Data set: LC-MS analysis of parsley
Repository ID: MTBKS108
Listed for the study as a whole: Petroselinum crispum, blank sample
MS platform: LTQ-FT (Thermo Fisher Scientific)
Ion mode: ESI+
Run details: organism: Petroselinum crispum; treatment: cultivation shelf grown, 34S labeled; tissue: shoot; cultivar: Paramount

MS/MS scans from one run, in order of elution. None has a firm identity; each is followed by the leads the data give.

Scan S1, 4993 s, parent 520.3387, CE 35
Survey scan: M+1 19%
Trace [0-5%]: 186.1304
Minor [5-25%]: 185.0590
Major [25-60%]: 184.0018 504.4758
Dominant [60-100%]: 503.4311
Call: Tentative composition C26H51NO7P+. This scan alone may not settle the call. Much of the strong signal is not assigned to this ion.

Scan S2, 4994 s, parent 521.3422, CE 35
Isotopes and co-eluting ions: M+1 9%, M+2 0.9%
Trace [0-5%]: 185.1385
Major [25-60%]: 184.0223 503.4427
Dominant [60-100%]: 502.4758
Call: Tentative composition C26H51NO7P+. What was isolated is the M+1 isotope of that ion.

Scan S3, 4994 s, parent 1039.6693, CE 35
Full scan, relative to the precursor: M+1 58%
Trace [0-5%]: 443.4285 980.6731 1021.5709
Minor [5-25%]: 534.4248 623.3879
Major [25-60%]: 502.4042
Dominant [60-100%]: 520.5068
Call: Tentative composition C52H101N2O14P2+. This ion alone may not settle the call. Much of the strong signal is not assigned to this ion.

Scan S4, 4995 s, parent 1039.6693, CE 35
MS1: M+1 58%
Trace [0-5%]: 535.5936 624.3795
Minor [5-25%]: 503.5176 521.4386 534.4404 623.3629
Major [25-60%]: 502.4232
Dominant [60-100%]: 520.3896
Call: Tentative composition C52H101N2O14P2+. This ion alone may not settle the call. Much of the strong signal is not assigned to this ion.

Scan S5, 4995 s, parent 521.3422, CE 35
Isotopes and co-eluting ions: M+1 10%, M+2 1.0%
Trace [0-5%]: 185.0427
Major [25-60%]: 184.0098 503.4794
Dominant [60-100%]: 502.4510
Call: Tentative composition C26H51NO7P+. What was isolated is the M+1 isotope of that ion.

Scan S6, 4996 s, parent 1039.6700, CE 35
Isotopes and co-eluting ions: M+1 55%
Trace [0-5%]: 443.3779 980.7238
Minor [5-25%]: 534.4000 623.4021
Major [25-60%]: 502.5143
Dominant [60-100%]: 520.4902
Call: Tentative composition C52H101N2O14P2+. This ion alone may not settle the call. Much of the strong signal is not assigned to this ion.

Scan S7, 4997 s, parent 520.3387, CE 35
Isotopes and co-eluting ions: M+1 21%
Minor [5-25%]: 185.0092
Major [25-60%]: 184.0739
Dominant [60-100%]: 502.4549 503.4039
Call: Tentative composition C26H51NO7P+. This scan alone may not settle the call. Much of the strong signal is not assigned to this ion.

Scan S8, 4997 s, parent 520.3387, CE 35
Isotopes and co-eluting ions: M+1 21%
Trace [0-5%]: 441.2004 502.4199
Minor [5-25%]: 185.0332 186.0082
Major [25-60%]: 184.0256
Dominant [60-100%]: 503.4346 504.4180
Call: Tentative composition C26H51NO7P+. This scan alone may not settle the call. Much of the strong signal is not assigned to this ion.

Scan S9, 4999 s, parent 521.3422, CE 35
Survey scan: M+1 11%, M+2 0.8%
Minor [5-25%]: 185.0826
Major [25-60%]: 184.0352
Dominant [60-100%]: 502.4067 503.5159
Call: Tentative composition C26H51NO7P+. What was isolated is the M+1 isotope of that ion.

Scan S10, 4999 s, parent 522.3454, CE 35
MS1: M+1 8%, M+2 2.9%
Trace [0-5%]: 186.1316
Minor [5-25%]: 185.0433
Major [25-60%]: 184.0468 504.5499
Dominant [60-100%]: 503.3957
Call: Tentative composition C26H51NO7P+. What was isolated is the M+2 isotope of that ion.

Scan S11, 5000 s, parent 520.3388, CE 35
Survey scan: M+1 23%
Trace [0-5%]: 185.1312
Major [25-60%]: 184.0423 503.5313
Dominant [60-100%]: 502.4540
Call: Tentative composition C26H51NO7P+. This scan alone may not settle the call. Much of the strong signal is not assigned to this ion.

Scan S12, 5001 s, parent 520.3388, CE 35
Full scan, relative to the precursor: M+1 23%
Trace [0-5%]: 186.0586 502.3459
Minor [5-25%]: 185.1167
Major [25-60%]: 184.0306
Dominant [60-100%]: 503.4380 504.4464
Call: Tentative composition C26H51NO7P+. Much of the strong signal is not assigned to this ion.

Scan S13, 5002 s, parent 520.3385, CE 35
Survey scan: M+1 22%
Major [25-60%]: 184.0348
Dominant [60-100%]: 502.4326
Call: Tentative composition C26H51NO7P+. This scan alone may not settle the call. Much of the strong signal is not assigned to this ion.

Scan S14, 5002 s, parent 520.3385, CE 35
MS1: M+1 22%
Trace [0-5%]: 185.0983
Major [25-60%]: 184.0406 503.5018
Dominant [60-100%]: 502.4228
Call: Tentative composition C26H51NO7P+. This scan alone may not settle the call. Much of the strong signal is not assigned to this ion.

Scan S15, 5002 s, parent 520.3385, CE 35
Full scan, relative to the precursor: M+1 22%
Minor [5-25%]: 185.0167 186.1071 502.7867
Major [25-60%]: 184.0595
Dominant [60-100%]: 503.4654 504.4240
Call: Tentative composition C26H51NO7P+. This scan alone may not settle the call. Much of the strong signal is not assigned to this ion.
